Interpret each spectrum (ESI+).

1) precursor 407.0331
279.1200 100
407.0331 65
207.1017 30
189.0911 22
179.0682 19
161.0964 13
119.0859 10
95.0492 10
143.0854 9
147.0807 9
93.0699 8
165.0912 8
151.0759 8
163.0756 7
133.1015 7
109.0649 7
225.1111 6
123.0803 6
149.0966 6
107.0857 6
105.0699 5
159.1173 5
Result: Small ions: 159.1173 C12H15+, 149.0966 C10H13O+, 143.0854 C11H11+, 133.1015 C10H13+, 119.0859 C9H11+, 107.0857 C8H11+, 105.0699 C8H9+, 93.0699 C7H9+. tR 443 s.

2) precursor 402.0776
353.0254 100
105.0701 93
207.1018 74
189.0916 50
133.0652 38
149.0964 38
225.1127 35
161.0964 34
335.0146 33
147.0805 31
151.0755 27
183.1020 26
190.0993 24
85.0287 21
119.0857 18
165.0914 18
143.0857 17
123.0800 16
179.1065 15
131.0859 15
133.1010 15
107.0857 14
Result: Small ions: 149.0964 C10H13O+, 143.0857 C11H11+, 133.1010 C10H13+, 131.0859 C10H11+, 119.0857 C9H11+, 107.0857 C8H11+, 105.0701 C8H9+, 85.0287 C4H5O2+. tR 444 s.

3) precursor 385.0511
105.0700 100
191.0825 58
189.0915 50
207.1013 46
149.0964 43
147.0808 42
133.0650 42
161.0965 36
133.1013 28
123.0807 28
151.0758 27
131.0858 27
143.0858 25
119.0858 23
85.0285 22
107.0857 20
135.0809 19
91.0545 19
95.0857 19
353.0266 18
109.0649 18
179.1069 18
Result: Small ions: 149.0964 C10H13O+, 143.0858 C11H11+, 135.0809 C9H11O+, 133.1013 C10H13+, 131.0858 C10H11+, 123.0807 C8H11O+, 119.0858 C9H11+, 109.0649 C7H9O+, 107.0857 C8H11+, 105.0700 C8H9+, 95.0857 C7H11+, 91.0545 C7H7+, 85.0285 C4H5O2+. Commonly read as 91.0545 (benzyl or tropylium), though other structures fit. tR 444 s.

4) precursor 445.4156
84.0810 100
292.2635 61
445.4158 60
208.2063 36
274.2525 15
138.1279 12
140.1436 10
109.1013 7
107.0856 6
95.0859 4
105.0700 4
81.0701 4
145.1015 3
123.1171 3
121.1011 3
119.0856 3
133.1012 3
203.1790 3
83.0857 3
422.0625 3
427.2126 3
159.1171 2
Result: Small ions: 140.1436 C9H18N+, 138.1279 C9H16N+, 109.1013 C8H13+, 107.0856 C8H11+, 84.0810 C5H10N+. Commonly read as 84.0810 (lysine or pipecolate immonium), though other structures fit. tR 445 s.

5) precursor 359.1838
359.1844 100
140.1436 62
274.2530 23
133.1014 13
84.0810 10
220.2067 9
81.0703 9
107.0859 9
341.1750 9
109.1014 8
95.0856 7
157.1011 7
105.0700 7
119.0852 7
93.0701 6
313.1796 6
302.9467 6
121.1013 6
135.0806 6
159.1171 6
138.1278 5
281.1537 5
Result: Small ions: 159.1171 C12H15+, 157.1011 C12H13+, 140.1436 C9H18N+, 138.1278 C9H16N+, 133.1014 C10H13+, 121.1013 C9H13+, 119.0852 C9H11+, 109.1014 C8H13+, 107.0859 C8H11+, 105.0700 C8H9+, 95.0856 C7H11+, 93.0701 C7H9+, 84.0810 C5H10N+, 81.0703 C6H9+. Commonly read as 84.0810 (lysine or pipecolate immonium), though other structures fit. tR 449 s.

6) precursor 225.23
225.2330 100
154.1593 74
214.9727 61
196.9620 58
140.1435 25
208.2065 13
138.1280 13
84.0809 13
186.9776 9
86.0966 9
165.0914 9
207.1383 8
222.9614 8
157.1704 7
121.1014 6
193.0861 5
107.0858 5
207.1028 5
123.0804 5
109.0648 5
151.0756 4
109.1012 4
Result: Unknown. tR 457 s.

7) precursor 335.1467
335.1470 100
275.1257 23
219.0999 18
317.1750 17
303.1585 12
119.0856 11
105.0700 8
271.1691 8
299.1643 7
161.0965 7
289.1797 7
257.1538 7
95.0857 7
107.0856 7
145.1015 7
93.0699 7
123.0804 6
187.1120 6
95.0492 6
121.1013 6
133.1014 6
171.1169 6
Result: Small ions: 171.1169 C13H15+, 145.1015 C11H13+, 133.1014 C10H13+, 121.1013 C9H13+, 119.0856 C9H11+, 107.0856 C8H11+, 105.0700 C8H9+, 95.0857 C7H11+, 93.0699 C7H9+. tR 458 s.

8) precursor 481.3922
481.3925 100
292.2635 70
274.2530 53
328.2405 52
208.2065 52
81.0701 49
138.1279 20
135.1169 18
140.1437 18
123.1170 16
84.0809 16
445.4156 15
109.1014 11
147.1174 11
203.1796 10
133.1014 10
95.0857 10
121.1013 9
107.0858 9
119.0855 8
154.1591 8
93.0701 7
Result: Small ions: 154.1591 C10H20N+, 147.1174 C11H15+, 140.1437 C9H18N+, 138.1279 C9H16N+, 135.1169 C10H15+, 133.1014 C10H13+, 123.1170 C9H15+, 121.1013 C9H13+, 119.0855 C9H11+, 109.1014 C8H13+, 107.0858 C8H11+, 95.0857 C7H11+, 93.0701 C7H9+, 84.0809 C5H10N+, 81.0701 C6H9+. Commonly read as 84.0809 (lysine or pipecolate immonium), though other structures fit. tR 459 s.

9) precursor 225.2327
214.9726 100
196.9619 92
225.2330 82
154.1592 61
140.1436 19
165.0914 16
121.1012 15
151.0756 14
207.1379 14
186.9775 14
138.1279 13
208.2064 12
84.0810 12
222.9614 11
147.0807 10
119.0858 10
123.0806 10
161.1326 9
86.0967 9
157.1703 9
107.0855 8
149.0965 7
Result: Small ions: 157.1703 C9H21N2+, 154.1592 C10H20N+, 140.1436 C9H18N+, 138.1279 C9H16N+, 86.0967 C5H12N+, 84.0810 C5H10N+. tR 463 s.

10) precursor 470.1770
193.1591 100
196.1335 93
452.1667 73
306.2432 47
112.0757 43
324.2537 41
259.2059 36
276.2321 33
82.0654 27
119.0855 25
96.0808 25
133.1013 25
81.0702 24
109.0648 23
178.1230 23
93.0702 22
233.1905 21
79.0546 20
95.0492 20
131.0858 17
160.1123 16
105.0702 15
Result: Small ions: 160.1123 C11H14N+, 133.1013 C10H13+, 131.0858 C10H11+, 119.0855 C9H11+, 105.0702 C8H9+, 96.0808 C6H10N+, 95.0492 C6H7O+, 93.0702 C7H9+, 82.0654 C5H8N+, 81.0702 C6H9+, 79.0546 C6H7+. tR 469 s.

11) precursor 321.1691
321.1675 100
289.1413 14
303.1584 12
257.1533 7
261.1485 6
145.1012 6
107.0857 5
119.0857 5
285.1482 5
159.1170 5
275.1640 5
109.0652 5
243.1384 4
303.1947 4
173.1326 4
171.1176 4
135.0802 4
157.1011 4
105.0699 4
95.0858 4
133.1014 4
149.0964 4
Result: Small ions: 173.1326 C13H17+, 171.1176 C13H15+, 159.1170 C12H15+, 157.1011 C12H13+, 149.0964 C10H13O+, 145.1012 C11H13+, 133.1014 C10H13+, 119.0857 C9H11+, 109.0652 C7H9O+, 107.0857 C8H11+, 105.0699 C8H9+, 95.0858 C7H11+. tR 469 s.

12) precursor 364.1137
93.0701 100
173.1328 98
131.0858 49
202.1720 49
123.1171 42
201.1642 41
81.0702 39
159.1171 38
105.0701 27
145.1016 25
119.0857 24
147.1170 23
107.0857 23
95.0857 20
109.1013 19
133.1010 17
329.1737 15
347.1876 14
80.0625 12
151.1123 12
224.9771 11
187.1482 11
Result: Small ions: 159.1171 C12H15+, 151.1123 C10H15O+, 147.1170 C11H15+, 145.1016 C11H13+, 133.1010 C10H13+, 131.0858 C10H11+, 123.1171 C9H15+, 119.0857 C9H11+, 109.1013 C8H13+, 107.0857 C8H11+, 105.0701 C8H9+, 95.0857 C7H11+, 93.0701 C7H9+, 81.0702 C6H9+. tR 473 s.

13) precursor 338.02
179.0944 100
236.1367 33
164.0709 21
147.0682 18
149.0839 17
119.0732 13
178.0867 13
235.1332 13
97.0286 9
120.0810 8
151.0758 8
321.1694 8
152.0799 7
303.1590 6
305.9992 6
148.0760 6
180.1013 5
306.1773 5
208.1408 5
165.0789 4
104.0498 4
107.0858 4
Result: Small ions: 120.0810 C8H10N+, 97.0286 C5H5O2+. tR 473 s.

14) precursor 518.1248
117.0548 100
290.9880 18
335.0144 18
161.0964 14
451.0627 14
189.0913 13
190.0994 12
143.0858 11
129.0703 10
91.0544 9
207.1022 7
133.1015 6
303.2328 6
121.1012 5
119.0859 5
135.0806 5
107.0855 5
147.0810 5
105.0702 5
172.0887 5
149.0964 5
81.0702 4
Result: Small ions: 143.0858 C11H11+, 135.0806 C9H11O+, 133.1015 C10H13+, 129.0703 C10H9+, 121.1012 C9H13+, 119.0859 C9H11+, 117.0548 C5H9O3+, 107.0855 C8H11+, 91.0544 C7H7+. tR 476 s.

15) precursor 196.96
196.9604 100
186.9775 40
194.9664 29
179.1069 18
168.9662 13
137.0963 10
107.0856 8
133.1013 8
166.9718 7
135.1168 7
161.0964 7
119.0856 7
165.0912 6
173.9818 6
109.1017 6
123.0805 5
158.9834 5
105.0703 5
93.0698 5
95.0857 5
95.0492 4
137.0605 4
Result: No annotation. tR 485 s.

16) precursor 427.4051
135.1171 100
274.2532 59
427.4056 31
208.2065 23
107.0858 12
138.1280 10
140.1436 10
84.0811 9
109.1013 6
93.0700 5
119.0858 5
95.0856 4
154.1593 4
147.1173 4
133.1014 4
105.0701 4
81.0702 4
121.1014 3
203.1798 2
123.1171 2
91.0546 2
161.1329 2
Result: Small ions: 140.1436 C9H18N+, 138.1280 C9H16N+, 135.1171 C10H15+, 109.1013 C8H13+, 107.0858 C8H11+, 93.0700 C7H9+, 84.0811 C5H10N+. tR 493 s.

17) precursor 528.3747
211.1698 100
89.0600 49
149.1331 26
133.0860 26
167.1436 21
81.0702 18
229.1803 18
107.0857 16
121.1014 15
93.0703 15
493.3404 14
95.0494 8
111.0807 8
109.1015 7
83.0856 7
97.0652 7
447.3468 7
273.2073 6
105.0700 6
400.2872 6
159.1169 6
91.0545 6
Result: Small ions: 167.1436 C11H19O+, 159.1169 C12H15+, 149.1331 C11H17+, 121.1014 C9H13+, 111.0807 C7H11O+, 109.1015 C8H13+, 107.0857 C8H11+, 105.0700 C8H9+, 97.0652 C6H9O+, 95.0494 C6H7O+, 93.0703 C7H9+, 91.0545 C7H7+, 89.0600 C4H9O2+, 83.0856 C6H11+, 81.0702 C6H9+. Commonly read as 89.0600 (polyethylene glycol unit), though other structures fit. tR 493 s.

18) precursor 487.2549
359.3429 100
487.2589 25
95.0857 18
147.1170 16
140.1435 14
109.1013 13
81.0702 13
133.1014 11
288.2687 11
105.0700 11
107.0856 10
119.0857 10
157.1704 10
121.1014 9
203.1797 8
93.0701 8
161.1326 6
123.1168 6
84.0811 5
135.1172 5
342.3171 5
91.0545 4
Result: Small ions: 161.1326 C12H17+, 157.1704 C9H21N2+, 147.1170 C11H15+, 140.1435 C9H18N+, 133.1014 C10H13+, 123.1168 C9H15+, 121.1014 C9H13+, 119.0857 C9H11+, 109.1013 C8H13+, 107.0856 C8H11+, 105.0700 C8H9+, 95.0857 C7H11+, 93.0701 C7H9+, 84.0811 C5H10N+, 81.0702 C6H9+. tR 498 s.

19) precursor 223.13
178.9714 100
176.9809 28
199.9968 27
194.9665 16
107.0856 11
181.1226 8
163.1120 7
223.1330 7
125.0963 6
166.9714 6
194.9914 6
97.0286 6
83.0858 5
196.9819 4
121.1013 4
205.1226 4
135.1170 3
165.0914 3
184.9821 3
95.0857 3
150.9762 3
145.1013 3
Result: Small ions: 125.0963 C8H13O+. tR 499 s.

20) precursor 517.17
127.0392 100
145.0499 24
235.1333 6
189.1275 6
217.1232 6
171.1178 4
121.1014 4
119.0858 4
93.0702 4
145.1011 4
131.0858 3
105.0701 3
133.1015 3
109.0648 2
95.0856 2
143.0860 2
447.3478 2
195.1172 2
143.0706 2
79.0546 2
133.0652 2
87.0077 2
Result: Small ions: 127.0392 C6H7O3+. tR 499 s.

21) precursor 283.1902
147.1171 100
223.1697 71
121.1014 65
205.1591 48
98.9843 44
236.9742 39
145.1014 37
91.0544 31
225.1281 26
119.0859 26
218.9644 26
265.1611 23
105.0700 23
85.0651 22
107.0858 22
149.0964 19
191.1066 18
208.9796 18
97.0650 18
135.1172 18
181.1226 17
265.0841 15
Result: Small ions: 149.0964 C10H13O+, 147.1171 C11H15+, 135.1172 C10H15+, 121.1014 C9H13+, 119.0859 C9H11+, 107.0858 C8H11+, 105.0700 C8H9+, 97.0650 C6H9O+, 91.0544 C7H7+, 85.0651 C5H9O+. Commonly read as 91.0544 (benzyl or tropylium), though other structures fit. tR 502 s.

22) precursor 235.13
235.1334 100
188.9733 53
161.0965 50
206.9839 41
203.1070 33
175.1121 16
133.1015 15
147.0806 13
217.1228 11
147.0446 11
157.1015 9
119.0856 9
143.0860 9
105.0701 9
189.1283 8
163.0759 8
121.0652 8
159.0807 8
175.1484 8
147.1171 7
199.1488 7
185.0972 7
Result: No confident match or formula. tR 502 s.

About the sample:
Study organism: Pseudonitzschia
MS platform: Q-Exactive
Study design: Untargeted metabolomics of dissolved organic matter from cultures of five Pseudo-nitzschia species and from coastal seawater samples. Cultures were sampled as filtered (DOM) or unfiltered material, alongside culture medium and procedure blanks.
Extract: unfiltered
Setting: coastal seawater site
Material: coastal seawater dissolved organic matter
Project: Pseudonitzschia Metabolomes
Keywords: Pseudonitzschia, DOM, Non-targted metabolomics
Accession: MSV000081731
